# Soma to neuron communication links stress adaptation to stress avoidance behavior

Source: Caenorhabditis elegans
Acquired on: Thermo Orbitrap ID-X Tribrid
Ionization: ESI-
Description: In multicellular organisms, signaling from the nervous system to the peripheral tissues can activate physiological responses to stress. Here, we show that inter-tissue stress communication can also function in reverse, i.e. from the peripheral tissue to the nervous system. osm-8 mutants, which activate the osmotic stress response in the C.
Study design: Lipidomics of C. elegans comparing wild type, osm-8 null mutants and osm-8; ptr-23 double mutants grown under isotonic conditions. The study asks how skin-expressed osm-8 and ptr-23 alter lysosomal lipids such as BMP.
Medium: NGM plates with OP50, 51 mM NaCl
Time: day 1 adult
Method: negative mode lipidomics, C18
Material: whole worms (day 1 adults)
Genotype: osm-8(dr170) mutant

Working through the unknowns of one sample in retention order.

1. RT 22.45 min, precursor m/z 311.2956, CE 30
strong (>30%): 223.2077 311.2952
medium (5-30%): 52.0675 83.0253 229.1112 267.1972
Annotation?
Tentative composition C20H39O2-. The spectrum may be mixed.

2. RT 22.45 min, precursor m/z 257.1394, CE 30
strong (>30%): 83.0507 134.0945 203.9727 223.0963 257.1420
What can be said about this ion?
Tentative composition C13H21O5-. This scan alone may not settle the call. The spectrum may be mixed.

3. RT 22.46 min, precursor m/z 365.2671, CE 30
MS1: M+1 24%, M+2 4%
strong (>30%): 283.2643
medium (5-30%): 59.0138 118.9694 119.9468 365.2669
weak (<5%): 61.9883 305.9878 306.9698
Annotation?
Tentative composition C20H38NaO4-. Another ion of the same compound would help confirm this. Confidence 0.82.
Fragment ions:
59.0138 C2H3O2-
283.2643 C18H35O2-
365.2669 precursor

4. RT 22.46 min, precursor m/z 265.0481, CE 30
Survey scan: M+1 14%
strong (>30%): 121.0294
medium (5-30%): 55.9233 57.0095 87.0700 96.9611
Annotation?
Tentative formulas, best first: C9H14O7P- 0.63. Top candidate: [M-H]- of C9H15O7P. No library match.

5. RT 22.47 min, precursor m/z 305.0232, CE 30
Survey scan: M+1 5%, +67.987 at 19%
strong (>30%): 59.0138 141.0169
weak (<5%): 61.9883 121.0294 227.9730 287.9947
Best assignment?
Probably not a sample metabolite as such: salt cluster ion, C8H12O8Na3-. Confidence 0.97.

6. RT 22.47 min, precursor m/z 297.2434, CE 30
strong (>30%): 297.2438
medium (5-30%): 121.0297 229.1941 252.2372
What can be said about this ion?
Tentative composition C18H33O3-. The spectrum may be mixed.

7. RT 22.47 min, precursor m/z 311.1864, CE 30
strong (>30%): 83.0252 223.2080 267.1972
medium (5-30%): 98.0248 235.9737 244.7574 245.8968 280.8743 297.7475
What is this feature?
Composition C17H27O5-; not identified further. This scan alone may not settle the call. The spectrum may be mixed.

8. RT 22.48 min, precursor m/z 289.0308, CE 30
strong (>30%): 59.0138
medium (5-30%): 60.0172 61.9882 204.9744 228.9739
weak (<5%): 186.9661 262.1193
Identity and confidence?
Tentative formulas, best first: C9H9N2O9- 0.75. Top candidate: [M-H]- of C9H10N2O9. Assuming C9H9N2O9-: peaks explained: 204.9744 C4HN2O8-, 59.0138 C2H3O2-. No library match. The spectrum may be mixed.

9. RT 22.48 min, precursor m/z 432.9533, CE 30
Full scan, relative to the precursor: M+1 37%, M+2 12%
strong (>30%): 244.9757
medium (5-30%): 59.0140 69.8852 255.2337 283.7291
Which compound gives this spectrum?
Likely inorganic or metal-containing ion. Confidence 0.65.

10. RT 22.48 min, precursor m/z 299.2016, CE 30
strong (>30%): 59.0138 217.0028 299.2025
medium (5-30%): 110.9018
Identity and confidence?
Tentative composition C20H27O2-. This scan alone may not settle the call. Confidence 0.88. The spectrum may be mixed.
Fragment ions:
59.0138 C2H3O2-
299.2025 precursor

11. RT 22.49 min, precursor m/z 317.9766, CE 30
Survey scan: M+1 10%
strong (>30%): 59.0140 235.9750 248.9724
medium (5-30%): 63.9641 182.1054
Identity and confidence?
Likely inorganic or metal-containing ion. Confidence 0.65.

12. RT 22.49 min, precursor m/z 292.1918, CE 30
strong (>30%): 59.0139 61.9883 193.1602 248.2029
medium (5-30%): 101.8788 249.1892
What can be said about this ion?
Tentative composition C17H26NO3-. Another ion of the same compound would help confirm this. Confidence 0.81. The spectrum may be mixed.
Fragment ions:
59.0139 C2H3O2-
193.1602 C13H21O-
248.2029 C16H26NO-

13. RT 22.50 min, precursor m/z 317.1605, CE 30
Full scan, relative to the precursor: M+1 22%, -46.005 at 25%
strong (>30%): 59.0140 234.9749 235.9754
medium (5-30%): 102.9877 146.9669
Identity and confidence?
Tentative composition C15H25O7-. This scan alone may not settle the call. Much of the strong signal is not assigned to this ion.

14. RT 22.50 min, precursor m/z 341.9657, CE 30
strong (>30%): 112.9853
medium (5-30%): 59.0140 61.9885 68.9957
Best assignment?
Likely inorganic or metal-containing ion. This scan alone may not settle the call. Confidence 0.78. The spectrum may be mixed.

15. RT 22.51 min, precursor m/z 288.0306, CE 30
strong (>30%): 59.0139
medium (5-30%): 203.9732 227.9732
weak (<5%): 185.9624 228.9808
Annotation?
Tentative formulas, best first: C7H15NO7PS- 0.10. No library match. The spectrum may be mixed.

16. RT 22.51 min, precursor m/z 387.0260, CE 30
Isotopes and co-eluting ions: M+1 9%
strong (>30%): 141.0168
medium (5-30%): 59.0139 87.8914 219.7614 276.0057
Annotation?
Probably not a sample metabolite as such: salt cluster ion, C10H15O10Na4-. This scan alone may not settle the call. Confidence 0.87.

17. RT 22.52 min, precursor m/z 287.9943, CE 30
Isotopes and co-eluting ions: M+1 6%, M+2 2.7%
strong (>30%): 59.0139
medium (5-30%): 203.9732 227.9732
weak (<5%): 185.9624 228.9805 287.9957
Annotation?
Neutral losses: C2H4O2 to 227.9732. Tentative formulas, best first: C8H8N3O5P2- 0.68. Top candidate: [M-H]- of C8H9N3O5P2. Assuming C8H8N3O5P2-: fragments: 227.9732 C6H4N3O3P2-, 203.9732 C4H4N3O3P2-, 59.0139 C2H3O2-. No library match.

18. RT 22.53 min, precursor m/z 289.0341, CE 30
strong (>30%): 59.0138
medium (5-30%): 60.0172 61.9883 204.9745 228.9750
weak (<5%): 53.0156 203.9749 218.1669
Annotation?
Tentative formulas, best first: C9H10ClN4O5- 0.13. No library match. The spectrum may be mixed.

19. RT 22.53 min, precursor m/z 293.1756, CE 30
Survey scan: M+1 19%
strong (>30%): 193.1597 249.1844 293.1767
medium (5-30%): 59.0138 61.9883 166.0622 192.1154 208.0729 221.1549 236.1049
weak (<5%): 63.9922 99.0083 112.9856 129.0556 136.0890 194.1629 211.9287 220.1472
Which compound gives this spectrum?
Composition C17H25O4-; not identified further. This scan alone may not settle the call. Confidence 0.97.
Fragment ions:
59.0138 C2H3O2-
192.1154 C12H16O2-•
193.1597 C13H21O-
221.1549 C14H21O2-
236.1049 C13H16O4-•
293.1767 precursor
